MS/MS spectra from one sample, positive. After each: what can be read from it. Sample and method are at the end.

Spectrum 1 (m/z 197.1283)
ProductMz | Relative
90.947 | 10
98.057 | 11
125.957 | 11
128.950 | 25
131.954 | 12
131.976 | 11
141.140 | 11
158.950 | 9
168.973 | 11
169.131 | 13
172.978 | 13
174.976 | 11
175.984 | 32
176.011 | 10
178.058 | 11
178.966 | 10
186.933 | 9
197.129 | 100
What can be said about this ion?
Tentative composition C10H17N2O2+. This scan alone may not settle the call. Some main peaks are unassigned, so the spectrum may be mixed. RT 630 s.

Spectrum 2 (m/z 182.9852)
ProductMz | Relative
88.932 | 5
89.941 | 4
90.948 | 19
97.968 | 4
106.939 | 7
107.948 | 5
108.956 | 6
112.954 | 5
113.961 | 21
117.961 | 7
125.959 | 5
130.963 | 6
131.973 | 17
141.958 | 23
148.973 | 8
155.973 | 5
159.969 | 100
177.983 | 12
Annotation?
Likely inorganic or metal-containing ion. Estimated probability 0.80. RT 638 s.

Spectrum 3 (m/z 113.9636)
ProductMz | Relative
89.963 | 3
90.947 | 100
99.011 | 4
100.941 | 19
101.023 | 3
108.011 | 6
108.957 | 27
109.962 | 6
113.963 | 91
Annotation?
Likely inorganic or metal-containing ion. Estimated probability 0.80. RT 637 s.

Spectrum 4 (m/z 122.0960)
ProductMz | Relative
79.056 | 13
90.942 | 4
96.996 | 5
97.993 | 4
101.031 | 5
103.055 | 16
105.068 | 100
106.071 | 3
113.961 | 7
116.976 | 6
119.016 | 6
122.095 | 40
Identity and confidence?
The ion is C8H12N+. Class: Benzene and substituted derivatives. This scan alone may not settle the call. Estimated probability 0.98. RT 665 s.
Fragment ions: 122.095 C8H12N+ precursor; 105.068 C8H9+ (loss of NH3); 79.056 C6H7+ (loss of C2H5N)

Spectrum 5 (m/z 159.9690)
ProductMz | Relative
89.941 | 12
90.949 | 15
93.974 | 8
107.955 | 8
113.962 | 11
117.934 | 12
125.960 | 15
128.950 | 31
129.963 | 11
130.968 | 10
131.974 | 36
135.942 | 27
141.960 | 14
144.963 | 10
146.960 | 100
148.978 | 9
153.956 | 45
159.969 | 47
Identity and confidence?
Likely inorganic or metal-containing ion. Estimated probability 0.80. RT 643 s.

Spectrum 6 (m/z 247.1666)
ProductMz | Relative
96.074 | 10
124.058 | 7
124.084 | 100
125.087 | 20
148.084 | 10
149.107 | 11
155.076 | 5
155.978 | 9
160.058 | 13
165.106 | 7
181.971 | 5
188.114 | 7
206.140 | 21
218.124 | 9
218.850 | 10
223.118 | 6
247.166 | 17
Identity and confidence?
The ion is C12H19N6+. This scan alone may not settle the call. Some main peaks are unassigned, so the spectrum may be mixed. RT 708 s.

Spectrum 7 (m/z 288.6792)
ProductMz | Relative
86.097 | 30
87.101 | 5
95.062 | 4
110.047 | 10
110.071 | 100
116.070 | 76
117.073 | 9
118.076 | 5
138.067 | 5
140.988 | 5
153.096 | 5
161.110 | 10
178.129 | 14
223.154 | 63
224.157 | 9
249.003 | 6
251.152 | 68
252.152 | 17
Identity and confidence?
Small ions: 86.097 C5H12N+. Formula: undetermined. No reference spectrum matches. RT 671 s.

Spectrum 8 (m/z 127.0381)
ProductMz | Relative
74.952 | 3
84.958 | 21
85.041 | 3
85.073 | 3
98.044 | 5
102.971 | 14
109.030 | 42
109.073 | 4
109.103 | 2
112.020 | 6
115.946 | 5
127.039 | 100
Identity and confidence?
The ion is C6H7O3+. RT 649 s.

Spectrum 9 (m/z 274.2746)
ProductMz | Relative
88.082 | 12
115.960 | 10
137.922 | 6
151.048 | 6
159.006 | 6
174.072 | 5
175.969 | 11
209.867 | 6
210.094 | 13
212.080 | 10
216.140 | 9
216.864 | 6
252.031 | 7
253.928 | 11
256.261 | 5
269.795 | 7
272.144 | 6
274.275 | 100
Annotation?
The ion is C16H36NO2+. This scan alone may not settle the call. RT 690 s.

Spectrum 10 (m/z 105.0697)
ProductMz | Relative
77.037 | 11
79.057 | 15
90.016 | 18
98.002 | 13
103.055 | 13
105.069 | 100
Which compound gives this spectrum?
The ion is C8H9+. RT 734 s.

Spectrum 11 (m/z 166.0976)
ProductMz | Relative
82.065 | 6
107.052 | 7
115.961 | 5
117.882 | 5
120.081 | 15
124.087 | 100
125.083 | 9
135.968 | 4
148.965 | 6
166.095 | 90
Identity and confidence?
Mass differences fit C2H2O to 124.087. Small ions: 82.065 C5H8N+. Tentative formulas, best first: C8H12N3O+, score 0.42. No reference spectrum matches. RT 704 s.

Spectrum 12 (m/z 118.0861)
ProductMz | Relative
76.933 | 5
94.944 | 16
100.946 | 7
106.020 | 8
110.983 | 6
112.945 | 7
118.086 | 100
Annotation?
The ion is C5H12NO2+. This scan alone may not settle the call. RT 700 s.

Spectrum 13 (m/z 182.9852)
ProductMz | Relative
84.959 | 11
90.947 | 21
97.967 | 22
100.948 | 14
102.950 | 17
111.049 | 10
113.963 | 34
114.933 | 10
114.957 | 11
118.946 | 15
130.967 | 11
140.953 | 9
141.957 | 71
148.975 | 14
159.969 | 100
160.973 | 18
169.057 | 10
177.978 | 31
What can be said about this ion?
Likely inorganic or metal-containing ion. This scan alone may not settle the call. Estimated probability 0.78. RT 669 s.

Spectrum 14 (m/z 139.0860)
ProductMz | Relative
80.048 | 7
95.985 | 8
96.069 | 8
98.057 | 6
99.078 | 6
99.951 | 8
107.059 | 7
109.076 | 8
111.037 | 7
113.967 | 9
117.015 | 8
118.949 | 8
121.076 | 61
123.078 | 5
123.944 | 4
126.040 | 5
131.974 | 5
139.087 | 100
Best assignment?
Ion C7H11N2O+, likely [M+H]+ of C7H10N2O; structure open. This scan alone may not settle the call. Estimated probability 0.82. RT 670 s.
Fragment ions: 139.087 C7H11N2O+ precursor; 121.076 C7H9N2+ (loss of H2O); 109.076 C6H9N2+ (loss of CH2O); 107.059 C6H7N2+ (loss of CH4O); 80.048 C5H6N+ (loss of C2H5NO)

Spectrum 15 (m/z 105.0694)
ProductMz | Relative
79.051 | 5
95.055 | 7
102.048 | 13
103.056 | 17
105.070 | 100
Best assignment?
Tentative composition C8H9+. RT 687 s.

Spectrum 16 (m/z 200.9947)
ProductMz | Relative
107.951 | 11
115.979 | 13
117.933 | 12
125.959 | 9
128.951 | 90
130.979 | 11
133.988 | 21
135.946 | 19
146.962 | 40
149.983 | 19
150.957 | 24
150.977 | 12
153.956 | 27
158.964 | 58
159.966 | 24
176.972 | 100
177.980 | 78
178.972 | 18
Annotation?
Likely inorganic or metal-containing ion. Estimated probability 0.80. RT 632 s.

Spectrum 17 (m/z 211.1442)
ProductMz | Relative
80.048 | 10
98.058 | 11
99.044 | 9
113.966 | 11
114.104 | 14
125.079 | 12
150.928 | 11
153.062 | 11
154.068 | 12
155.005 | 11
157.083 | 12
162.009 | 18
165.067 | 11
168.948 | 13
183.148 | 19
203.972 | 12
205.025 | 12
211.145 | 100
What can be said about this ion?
Tentative composition C11H19N2O2+. RT 661 s.

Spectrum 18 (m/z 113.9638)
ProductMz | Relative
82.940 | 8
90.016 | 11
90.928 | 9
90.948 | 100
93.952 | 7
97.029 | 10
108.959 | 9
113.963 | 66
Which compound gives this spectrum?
Reads as iron adduct ion (FeC2H4NO+). This scan alone may not settle the call. Estimated probability 0.94. RT 669 s.

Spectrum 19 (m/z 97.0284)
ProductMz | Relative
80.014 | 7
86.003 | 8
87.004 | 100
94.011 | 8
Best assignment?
Tentative composition C5H5O2+. This scan alone may not settle the call. Some main peaks are unassigned, so the spectrum may be mixed. RT 666 s.

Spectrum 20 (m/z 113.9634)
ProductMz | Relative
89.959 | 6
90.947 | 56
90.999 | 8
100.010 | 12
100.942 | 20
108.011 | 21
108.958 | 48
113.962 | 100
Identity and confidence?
Likely inorganic or metal-containing ion. Estimated probability 0.80. RT 692 s.

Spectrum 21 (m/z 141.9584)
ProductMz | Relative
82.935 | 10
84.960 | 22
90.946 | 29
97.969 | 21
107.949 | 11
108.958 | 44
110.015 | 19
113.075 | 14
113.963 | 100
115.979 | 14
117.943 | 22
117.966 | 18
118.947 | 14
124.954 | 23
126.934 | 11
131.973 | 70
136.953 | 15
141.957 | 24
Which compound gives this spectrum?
Likely inorganic or metal-containing ion. This scan alone may not settle the call. Estimated probability 0.78. RT 641 s.

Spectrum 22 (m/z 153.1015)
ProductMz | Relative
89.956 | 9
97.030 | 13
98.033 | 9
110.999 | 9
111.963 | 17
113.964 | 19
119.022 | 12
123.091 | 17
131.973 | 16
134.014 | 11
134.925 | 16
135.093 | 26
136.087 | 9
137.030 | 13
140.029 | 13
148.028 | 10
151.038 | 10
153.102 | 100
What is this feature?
The ion is C8H13N2O+. This scan alone may not settle the call. RT 649 s.

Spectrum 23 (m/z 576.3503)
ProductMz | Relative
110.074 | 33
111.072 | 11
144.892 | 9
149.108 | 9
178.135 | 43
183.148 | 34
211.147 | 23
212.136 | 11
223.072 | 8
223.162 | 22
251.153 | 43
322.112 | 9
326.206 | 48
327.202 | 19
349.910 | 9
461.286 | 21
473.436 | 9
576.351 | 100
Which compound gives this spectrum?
Tentative composition C28H46N7O6+. Estimated probability 0.60. RT 671 s.
Fragment ions: 576.351 C28H46N7O6+ precursor; 327.202 C15H27N4O4+; 322.112 C13H16N5O5+; 251.153 C17H19N2+; 212.136 C5H18N5O4+; 211.147 C16H19+; 183.148 C10H19N2O+; 178.135 C10H16N3+; 149.108 C9H13N2+
Ranked candidates for C28H45N7O6 [M+H]+: CC(C)CC(NC(=O)C1CCCN1C(=O)C(CC(C)C)NC(=O)C(N)Cc1cnc[nH]1)C(=O)N1CCCC1C(=O)O (0.11); CC(C)CC(N)C(=O)NC(Cc1cnc[nH]1)C(=O)N1CCCC1C(=O)NC(CC(C)C)C(=O)N1CCCC1C(=O)O (in silico) (0.03); not listed (0.86)

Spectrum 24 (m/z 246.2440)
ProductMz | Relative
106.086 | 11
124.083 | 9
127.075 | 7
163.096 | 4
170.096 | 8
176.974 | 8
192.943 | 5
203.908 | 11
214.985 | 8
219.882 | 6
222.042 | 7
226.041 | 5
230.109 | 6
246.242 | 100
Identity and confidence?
The ion is C14H32NO2+. This scan alone may not settle the call. RT 683 s.

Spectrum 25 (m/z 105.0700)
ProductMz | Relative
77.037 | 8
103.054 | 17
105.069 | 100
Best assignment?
The ion is C8H9+. This scan alone may not settle the call. RT 672 s.

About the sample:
Species named by the depositors: Escherichia coli
Acquired on: maXis 4G
Study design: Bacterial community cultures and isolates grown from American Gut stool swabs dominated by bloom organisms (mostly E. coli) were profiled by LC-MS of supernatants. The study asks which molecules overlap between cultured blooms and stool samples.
Medium: tryptic soy broth
Material: culture supernatant
Extract: solid-phase extraction, methanol eluate
Project: AMG Bloom Attack
MassIVE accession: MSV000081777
